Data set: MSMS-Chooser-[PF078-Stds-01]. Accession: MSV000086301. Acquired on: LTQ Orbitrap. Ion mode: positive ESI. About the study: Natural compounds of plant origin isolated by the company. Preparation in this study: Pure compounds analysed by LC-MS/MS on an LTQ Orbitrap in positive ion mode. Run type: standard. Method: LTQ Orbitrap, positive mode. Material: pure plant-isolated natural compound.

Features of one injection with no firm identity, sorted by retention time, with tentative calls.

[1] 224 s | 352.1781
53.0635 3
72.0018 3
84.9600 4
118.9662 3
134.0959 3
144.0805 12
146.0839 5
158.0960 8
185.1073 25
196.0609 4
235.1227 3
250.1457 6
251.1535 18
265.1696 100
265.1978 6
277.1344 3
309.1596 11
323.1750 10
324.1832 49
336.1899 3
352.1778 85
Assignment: Losses from the precursor: CO to 324.1832. Fragments with one fitting formula: 158.0960 C11H12N+, 144.0805 C10H10N+.

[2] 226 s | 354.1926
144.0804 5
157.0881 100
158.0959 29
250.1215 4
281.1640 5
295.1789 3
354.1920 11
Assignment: Fragments with one fitting formula: 158.0959 C11H12N+, 144.0804 C10H10N+.

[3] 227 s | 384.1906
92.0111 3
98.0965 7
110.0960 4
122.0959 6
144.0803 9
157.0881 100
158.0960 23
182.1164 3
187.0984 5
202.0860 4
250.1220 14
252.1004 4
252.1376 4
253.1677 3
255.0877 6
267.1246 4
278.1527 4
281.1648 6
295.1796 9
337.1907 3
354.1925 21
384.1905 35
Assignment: Ion C21H26N3O4+, likely [M+H]+ of C21H25N3O4; structure open.
Peaks: m/z 384.1905 precursor; m/z 295.1796 C19H23N2O+ loss of C2H3NO3; m/z 281.1648 C18H21N2O+ loss of C3H5NO3; m/z 250.1220 C17H16NO+ loss of C4H10N2O3; m/z 158.0960 C11H12N+; m/z 157.0881 C11H11N+•; m/z 144.0803 C10H10N+; m/z 122.0959 C8H12N+; m/z 98.0965 C6H12N+

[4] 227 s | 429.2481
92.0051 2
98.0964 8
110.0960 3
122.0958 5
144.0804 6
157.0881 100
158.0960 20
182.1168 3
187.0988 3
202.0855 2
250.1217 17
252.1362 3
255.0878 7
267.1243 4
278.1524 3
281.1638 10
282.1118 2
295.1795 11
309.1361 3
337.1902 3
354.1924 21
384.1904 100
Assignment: Losses from the precursor: C2H7N to 384.1904. Fragments with one fitting formula: 158.0960 C11H12N+, 144.0804 C10H10N+, 98.0964 C6H12N+.

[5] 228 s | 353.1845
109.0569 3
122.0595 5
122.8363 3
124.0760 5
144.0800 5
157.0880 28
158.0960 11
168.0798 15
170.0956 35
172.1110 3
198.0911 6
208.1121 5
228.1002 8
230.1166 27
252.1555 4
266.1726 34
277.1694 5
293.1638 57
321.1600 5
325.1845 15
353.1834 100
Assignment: Ion C21H25N2O3+, likely [M+H]+ of C21H24N2O3; structure open.
Peaks: m/z 353.1834 precursor; m/z 321.1600 C20H21N2O2+ loss of CH4O; m/z 293.1638 C19H21N2O+ loss of C2H4O2; m/z 277.1694 C19H21N2+ loss of C2H4O3; m/z 230.1166 C14H16NO2+ loss of C7H9NO; m/z 208.1121 C15H14N+ loss of C6H11NO3; m/z 198.0911 C13H12NO+ loss of C8H13NO2; m/z 172.1110 C12H14N+ loss of C9H11NO3; m/z 170.0956 C12H12N+ loss of C9H13NO3; m/z 168.0798 C12H10N+ loss of C9H15NO3; m/z 158.0960 C11H12N+ loss of C10H13NO3; m/z 157.0880 C11H11N+•; m/z 144.0800 C10H10N+; m/z 124.0760 C7H10NO+; m/z 122.0595 C7H8NO+

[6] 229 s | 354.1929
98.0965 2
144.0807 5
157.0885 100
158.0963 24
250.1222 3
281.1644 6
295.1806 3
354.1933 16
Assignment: Fragments with one fitting formula: 158.0963 C11H12N+.

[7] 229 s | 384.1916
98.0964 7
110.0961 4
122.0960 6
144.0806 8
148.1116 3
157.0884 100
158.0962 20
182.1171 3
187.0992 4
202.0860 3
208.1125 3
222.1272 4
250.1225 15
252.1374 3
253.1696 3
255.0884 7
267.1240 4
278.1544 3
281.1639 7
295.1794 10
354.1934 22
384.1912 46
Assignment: Ion C21H26N3O4+, likely [M+H]+ of C21H25N3O4; structure open.
Peaks: m/z 384.1912 precursor; m/z 295.1794 C19H23N2O+ loss of C2H3NO3; m/z 281.1639 C18H21N2O+ loss of C3H5NO3; m/z 250.1225 C17H16NO+ loss of C4H10N2O3; m/z 158.0962 C11H12N+; m/z 157.0884 C11H11N+•; m/z 144.0806 C10H10N+; m/z 122.0960 C8H12N+; m/z 110.0961 C7H12N+; m/z 98.0964 C6H12N+

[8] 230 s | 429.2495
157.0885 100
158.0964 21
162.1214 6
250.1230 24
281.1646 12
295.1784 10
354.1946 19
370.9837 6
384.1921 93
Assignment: Candidate ion formulas, none certain: C23H33N4O4+, score 0.16. Losses from the precursor: C2H7N to 384.1921. Fragments with one fitting formula: 158.0964 C11H12N+.

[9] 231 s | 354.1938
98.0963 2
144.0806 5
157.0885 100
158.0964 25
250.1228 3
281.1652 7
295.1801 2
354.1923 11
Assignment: Fragments with one fitting formula: 158.0964 C11H12N+, 144.0806 C10H10N+.

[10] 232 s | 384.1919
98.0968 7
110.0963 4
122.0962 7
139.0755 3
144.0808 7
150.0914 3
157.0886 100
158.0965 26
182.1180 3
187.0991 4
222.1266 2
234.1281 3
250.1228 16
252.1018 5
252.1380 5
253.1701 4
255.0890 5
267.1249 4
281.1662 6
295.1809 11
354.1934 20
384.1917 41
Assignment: Ion C21H26N3O4+, likely [M+H]+ of C21H25N3O4; structure open.
Peaks: m/z 384.1917 precursor; m/z 295.1809 C19H23N2O+ loss of C2H3NO3; m/z 281.1662 C18H21N2O+ loss of C3H5NO3; m/z 253.1701 C17H21N2+ loss of C4H5NO4; m/z 252.1380 C17H18NO+ loss of C4H8N2O3; m/z 252.1018 C16H14NO2+ loss of C5H12N2O2; m/z 250.1228 C17H16NO+ loss of C4H10N2O3; m/z 158.0965 C11H12N+; m/z 157.0886 C11H11N+•; m/z 144.0808 C10H10N+; m/z 122.0962 C8H12N+; m/z 110.0963 C7H12N+; m/z 98.0968 C6H12N+

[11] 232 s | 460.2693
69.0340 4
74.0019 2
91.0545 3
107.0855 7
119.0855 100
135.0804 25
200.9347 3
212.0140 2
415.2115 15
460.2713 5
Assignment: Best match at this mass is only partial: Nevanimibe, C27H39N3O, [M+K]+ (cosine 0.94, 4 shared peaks). Candidate ion formulas, none certain: C26H38NO6+, score 0.58. Assuming C26H38NO6+: fragment formulas: 415.2115 C24H31O6+, 135.0804 C9H11O+, 119.0855 C9H11+, 107.0855 C8H11+, 69.0340 C4H5O+. Losses from the precursor: C2H7N to 415.2115.

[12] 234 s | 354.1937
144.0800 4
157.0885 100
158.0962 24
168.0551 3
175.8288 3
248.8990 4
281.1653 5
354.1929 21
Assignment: Fragments with one fitting formula: 158.0962 C11H12N+.

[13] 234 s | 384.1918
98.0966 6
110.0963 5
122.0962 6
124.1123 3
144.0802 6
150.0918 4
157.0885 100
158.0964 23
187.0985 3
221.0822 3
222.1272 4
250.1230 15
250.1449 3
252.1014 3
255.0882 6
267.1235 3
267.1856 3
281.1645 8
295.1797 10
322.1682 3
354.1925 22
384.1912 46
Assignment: Ion C21H26N3O4+, likely [M+H]+ of C21H25N3O4; structure open.
Peaks: m/z 384.1912 precursor; m/z 295.1797 C19H23N2O+ loss of C2H3NO3; m/z 281.1645 C18H21N2O+ loss of C3H5NO3; m/z 250.1230 C17H16NO+ loss of C4H10N2O3; m/z 158.0964 C11H12N+; m/z 157.0885 C11H11N+•; m/z 144.0802 C10H10N+; m/z 122.0962 C8H12N+; m/z 110.0963 C7H12N+; m/z 98.0966 C6H12N+

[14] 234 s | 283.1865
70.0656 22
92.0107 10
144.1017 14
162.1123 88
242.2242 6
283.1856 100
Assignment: Likely Bis-tris propane, OCC(CO)(CO)NCCCNC(CO)(CO)CO (C11H26N2O6, [M+H]+).
Candidates for C11H26N2O6 [M+H]+, with the chance of each: Bis-tris propane, OCC(CO)(CO)NCCCNC(CO)(CO)CO (72%); not listed (28%)
Peaks: m/z 283.1856 precursor; m/z 162.1123 C7H16NO3+ loss of C4H11NO3; m/z 144.1017 C7H14NO2+ loss of C4H13NO4; m/z 70.0656 C4H8N+

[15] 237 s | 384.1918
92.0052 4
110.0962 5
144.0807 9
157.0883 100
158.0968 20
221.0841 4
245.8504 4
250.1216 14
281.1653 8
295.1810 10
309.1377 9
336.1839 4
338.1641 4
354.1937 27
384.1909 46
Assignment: Ion C21H26N3O4+, likely [M+H]+ of C21H25N3O4; structure open.
Peaks: m/z 384.1909 precursor; m/z 295.1810 C19H23N2O+ loss of C2H3NO3; m/z 281.1653 C18H21N2O+ loss of C3H5NO3; m/z 250.1216 C17H16NO+ loss of C4H10N2O3; m/z 158.0968 C11H12N+; m/z 157.0883 C11H11N+•; m/z 144.0807 C10H10N+; m/z 110.0962 C7H12N+

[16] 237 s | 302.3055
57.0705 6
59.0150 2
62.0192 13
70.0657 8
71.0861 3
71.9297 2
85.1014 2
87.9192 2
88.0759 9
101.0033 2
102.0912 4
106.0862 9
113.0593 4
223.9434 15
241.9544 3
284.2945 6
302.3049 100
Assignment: Composition C18H40NO2+; not identified further.
Peaks: m/z 302.3049 precursor; m/z 284.2945 C18H38NO+ loss of H2O; m/z 85.1014 C6H13+; m/z 71.0861 C5H11+; m/z 57.0705 C4H9+

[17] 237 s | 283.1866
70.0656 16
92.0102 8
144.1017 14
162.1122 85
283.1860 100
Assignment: Likely Bis-tris propane, OCC(CO)(CO)NCCCNC(CO)(CO)CO (C11H26N2O6, [M+H]+).
Candidates for C11H26N2O6 [M+H]+, with the chance of each: Bis-tris propane, OCC(CO)(CO)NCCCNC(CO)(CO)CO (73%); not listed (27%)
Peaks: m/z 283.1860 precursor; m/z 162.1122 C7H16NO3+ loss of C4H11NO3; m/z 144.1017 C7H14NO2+ loss of C4H13NO4; m/z 70.0656 C4H8N+

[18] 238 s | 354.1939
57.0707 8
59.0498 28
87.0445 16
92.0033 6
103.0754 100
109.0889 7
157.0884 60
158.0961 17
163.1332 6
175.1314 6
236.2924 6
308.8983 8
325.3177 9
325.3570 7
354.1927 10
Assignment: Candidate ion formulas, none certain: C15H32NO6S+, score 0.15; C18H29ClN3O2+, score 0.09. Fragments with one fitting formula: 163.1332 C8H19O3+, 158.0961 C11H12N+, 87.0445 C4H7O2+, 59.0498 C3H7O+, 57.0707 C4H9+.

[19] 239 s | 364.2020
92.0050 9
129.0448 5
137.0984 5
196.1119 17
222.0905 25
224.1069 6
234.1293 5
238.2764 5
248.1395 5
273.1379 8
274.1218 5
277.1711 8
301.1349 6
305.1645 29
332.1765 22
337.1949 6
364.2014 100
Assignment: Ion C22H26N3O2+, likely [M+H]+ of C22H25N3O2; structure open.
Candidates for C22H25N3O2 [M+H]+, with the chance of each: CCC12CCC(C#N)N3CCC4(C(=C(C(=O)OC)C1)Nc1ccccc14)C32 (30%); CCC12CCCN3C(C#N)CC4(C(=C(C(=O)OC)C1)Nc1ccccc14)C32 (6%); COC1=NC23Cc4c([nH]c5ccccc45)C(C)(C)C2CC12CCCN2C3=O (4%); not listed (60%)
Peaks: m/z 364.2014 precursor; m/z 332.1765 C21H22N3O+ loss of CH4O; m/z 305.1645 C20H21N2O+ loss of C2H5NO; m/z 301.1349 C20H17N2O+ loss of C2H9NO; m/z 277.1711 C19H21N2+ loss of C3H5NO2; m/z 274.1218 C19H16NO+ loss of C3H10N2O; m/z 273.1379 C19H17N2+ loss of C3H9NO2; m/z 248.1395 C13H18N3O2+ loss of C9H8; m/z 224.1069 C15H14NO+ loss of C7H12N2O; m/z 222.0905 C15H12NO+ loss of C7H14N2O; m/z 196.1119 C14H14N+ loss of C8H12N2O2; m/z 129.0448 C8H5N2+

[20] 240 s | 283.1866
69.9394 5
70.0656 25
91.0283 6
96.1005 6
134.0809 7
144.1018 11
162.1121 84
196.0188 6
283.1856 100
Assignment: Likely Bis-tris propane, OCC(CO)(CO)NCCCNC(CO)(CO)CO (C11H26N2O6, [M+H]+).
Candidates for C11H26N2O6 [M+H]+, with the chance of each: Bis-tris propane, OCC(CO)(CO)NCCCNC(CO)(CO)CO (71%); not listed (29%)
Peaks: m/z 283.1856 precursor; m/z 162.1121 C7H16NO3+ loss of C4H11NO3; m/z 144.1018 C7H14NO2+ loss of C4H13NO4; m/z 134.0809 C5H12NO3+ loss of C6H15NO3; m/z 91.0283 C5H3N2+ loss of C6H24O6; m/z 70.0656 C4H8N+

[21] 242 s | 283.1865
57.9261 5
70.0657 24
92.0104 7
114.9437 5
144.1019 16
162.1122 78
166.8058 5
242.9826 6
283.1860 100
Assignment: Likely Bis-tris propane, OCC(CO)(CO)NCCCNC(CO)(CO)CO (C11H26N2O6, [M+H]+).
Candidates for C11H26N2O6 [M+H]+, with the chance of each: Bis-tris propane, OCC(CO)(CO)NCCCNC(CO)(CO)CO (72%); not listed (28%)
Peaks: m/z 283.1860 precursor; m/z 162.1122 C7H16NO3+ loss of C4H11NO3; m/z 144.1019 C7H14NO2+ loss of C4H13NO4; m/z 70.0657 C4H8N+

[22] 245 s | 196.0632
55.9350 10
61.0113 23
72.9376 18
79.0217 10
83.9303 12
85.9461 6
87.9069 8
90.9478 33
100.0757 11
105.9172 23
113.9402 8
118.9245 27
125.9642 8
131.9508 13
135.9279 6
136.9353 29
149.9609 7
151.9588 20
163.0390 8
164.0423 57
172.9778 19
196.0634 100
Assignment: Ion formula probably C6H14NO4S+. The call may need more than this one scan. Some main peaks are unassigned, so the spectrum may be mixed.
